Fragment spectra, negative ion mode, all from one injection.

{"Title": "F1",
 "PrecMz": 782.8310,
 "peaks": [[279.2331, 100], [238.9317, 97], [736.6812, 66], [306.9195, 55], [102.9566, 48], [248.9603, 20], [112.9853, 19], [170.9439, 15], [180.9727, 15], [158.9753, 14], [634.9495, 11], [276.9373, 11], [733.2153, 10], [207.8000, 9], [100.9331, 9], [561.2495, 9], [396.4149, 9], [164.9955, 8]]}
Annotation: Likely salt cluster ion: C11H11O22ClNa11-. Retention time: 13.5 min. Collision energy 30.

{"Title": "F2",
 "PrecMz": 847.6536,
 "peaks": [[787.6335, 100, "C44H88N2O7P- (loss of C2H4O2)"], [168.0431, 36, "C4H11NO4P-"], [281.2481, 35, "C18H33O2-"], [282.2516, 27], [297.2806, 12, "C19H37O2-"], [298.2833, 9], [447.0382, 9], [487.1408, 9], [326.2845, 9, "C23H36N-"], [238.1406, 9], [507.4388, 9], [708.4346, 8], [157.0010, 8], [141.8465, 8], [586.8321, 8], [717.7147, 7], [77.0592, 7]]}
Annotation: Likely the lipid SM 40:1;O3 (C45H91N2O7P, [M+HCOO]-). Retention time: 13.5 min. Collision energy 30.

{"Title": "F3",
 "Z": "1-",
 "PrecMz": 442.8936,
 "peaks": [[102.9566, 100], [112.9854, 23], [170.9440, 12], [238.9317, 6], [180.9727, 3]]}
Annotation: Reads as inorganic or metal-containing ion. Retention time: 13.5 min. Collision energy 30.

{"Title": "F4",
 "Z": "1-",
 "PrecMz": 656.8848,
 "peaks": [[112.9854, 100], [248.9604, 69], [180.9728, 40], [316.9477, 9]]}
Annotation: Reads as inorganic or metal-containing ion. Retention time: 13.5 min. Collision energy 30.

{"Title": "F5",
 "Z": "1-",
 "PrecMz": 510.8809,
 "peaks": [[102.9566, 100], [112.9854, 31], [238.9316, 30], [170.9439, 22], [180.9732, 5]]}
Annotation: Reads as inorganic or metal-containing ion. Retention time: 13.5 min. Collision energy 30.

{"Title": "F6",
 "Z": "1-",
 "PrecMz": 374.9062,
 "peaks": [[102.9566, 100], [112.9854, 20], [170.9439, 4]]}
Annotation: Likely salt cluster ion: C5H5O10ClNa5-. Retention time: 13.5 min. Collision energy 30.

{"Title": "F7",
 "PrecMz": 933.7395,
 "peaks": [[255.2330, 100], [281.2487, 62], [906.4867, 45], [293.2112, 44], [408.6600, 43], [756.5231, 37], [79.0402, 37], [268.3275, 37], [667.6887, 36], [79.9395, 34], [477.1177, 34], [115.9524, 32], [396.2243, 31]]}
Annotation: Ion formula probably C56H101O10-. This scan alone may not settle the call. Retention time: 13.5 min. Collision energy 30.

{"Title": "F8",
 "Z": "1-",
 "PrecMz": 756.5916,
 "peaks": [[710.6658, 100], [281.2487, 67, "C18H33O2-"], [279.2327, 55, "C18H31O2-"], [411.3845, 16, "C26H51O3-"], [492.3431, 15, "C25H51NO6P-"], [410.1326, 13], [454.4297, 9], [332.3669, 9], [519.8348, 9], [439.9616, 9], [163.0872, 8], [84.1023, 8], [376.1498, 8]]}
Annotation: Ion formula probably C43H83NO7P-. The spectrum may be mixed. Retention time: 13.5 min. Collision energy 30.

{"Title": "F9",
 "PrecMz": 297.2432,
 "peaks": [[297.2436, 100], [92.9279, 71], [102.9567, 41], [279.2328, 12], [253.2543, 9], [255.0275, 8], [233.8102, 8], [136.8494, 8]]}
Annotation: Reads as inorganic or metal-containing ion. Retention time: 13.5 min. Collision energy 30.

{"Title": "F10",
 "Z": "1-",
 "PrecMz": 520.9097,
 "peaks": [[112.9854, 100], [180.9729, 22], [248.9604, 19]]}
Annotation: Reads as inorganic or metal-containing ion. Retention time: 13.6 min. Collision energy 30.

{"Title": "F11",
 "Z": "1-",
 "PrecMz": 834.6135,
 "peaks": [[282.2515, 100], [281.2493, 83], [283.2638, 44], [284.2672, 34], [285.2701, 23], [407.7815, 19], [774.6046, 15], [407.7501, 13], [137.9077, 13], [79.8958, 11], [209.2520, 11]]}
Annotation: Ion formula probably C45H87NO10P-. The selected precursor is its M+2 isotope peak. Retention time: 13.6 min. Collision energy 30.

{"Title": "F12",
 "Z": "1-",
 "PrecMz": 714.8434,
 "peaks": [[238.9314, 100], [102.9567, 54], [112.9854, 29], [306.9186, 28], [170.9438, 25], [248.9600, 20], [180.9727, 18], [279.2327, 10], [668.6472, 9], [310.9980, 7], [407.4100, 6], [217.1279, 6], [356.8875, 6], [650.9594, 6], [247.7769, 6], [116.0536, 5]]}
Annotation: Likely salt cluster ion: C10H10O20ClNa10-. Retention time: 13.6 min. Collision energy 30.

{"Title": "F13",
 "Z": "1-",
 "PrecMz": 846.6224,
 "peaks": [[281.2486, 100, "C18H33O2-"], [297.2807, 41, "C19H37O2-"], [786.6187, 29], [168.0431, 15, "C4H11NO4P-"], [591.6342, 10], [215.0056, 10], [325.7631, 9], [613.5851, 9], [241.0872, 9, "C15H13O3-"], [176.9836, 8], [110.0826, 8], [455.4033, 7], [443.4283, 7, "C31H55O-"]]}
Annotation: Ion C46H89NO10P-, likely [M+HCOO]- of C45H88NO8P; structure open. Retention time: 13.6 min. Collision energy 30.

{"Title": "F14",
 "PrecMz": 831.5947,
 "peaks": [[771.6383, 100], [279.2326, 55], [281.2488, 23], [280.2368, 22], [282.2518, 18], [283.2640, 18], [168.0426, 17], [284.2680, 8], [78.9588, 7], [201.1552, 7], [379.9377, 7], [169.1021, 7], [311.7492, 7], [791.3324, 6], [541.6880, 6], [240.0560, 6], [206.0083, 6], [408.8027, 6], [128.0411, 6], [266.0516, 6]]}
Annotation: The ion is C45H85NO10P-. The selected precursor is its M+1 isotope peak. Retention time: 13.6 min. Collision energy 30.

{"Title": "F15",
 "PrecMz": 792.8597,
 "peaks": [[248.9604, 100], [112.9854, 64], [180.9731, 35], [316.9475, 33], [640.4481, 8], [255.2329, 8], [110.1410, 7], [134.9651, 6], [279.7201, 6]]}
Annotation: Likely salt cluster ion: C12H8O20F6Na9-. Retention time: 13.6 min. Collision energy 30.

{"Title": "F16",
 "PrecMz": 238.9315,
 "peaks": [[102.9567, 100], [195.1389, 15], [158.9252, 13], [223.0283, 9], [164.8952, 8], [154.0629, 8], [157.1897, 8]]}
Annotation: Reads as inorganic or metal-containing ion. This scan alone may not settle the call. Retention time: 13.6 min. Collision energy 30.

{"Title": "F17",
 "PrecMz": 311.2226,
 "peaks": [[311.2228, 100, "C18H31O4- precursor"], [293.2121, 80, "C18H29O3- (loss of H2O)"], [174.9558, 75], [171.1024, 68, "C9H15O3- (loss of C9H16O)"], [149.0969, 65, "C10H13O- (loss of C8H18O3)"], [146.9607, 60], [211.1339, 25, "C12H19O3- (loss of C6H12O)"], [79.9249, 24], [179.1439, 24, "C12H19O- (loss of C6H12O3)"], [103.9598, 20]]}
Annotation: Ion formula probably C18H31O4-. Retention time: 13.6 min. Collision energy 30.

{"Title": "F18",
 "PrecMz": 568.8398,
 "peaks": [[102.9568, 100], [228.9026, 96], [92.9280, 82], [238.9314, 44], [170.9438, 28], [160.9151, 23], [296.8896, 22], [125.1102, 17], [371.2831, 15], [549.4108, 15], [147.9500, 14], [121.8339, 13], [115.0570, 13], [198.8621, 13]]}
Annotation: Reads as inorganic or metal-containing ion. Retention time: 13.6 min. Collision energy 30.

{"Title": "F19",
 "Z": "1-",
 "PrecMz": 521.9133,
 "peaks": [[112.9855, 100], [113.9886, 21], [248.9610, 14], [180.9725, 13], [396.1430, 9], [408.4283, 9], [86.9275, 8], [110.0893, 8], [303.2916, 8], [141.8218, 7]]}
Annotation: Reads as inorganic or metal-containing ion. This scan alone may not settle the call. Retention time: 13.6 min. Collision energy 30.

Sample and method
Organism or sample type: Helicoverpa armigera
Acquired on: Thermo Fusion Tribrid Orbitrap
Preparation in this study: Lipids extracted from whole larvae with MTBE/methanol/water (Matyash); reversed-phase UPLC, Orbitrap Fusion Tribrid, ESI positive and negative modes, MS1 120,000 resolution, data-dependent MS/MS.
Sample metadata: method: negative mode; material: whole larvae; time: late response (48 h); treatment: artificial diet (control); medium: artificial diet
Study: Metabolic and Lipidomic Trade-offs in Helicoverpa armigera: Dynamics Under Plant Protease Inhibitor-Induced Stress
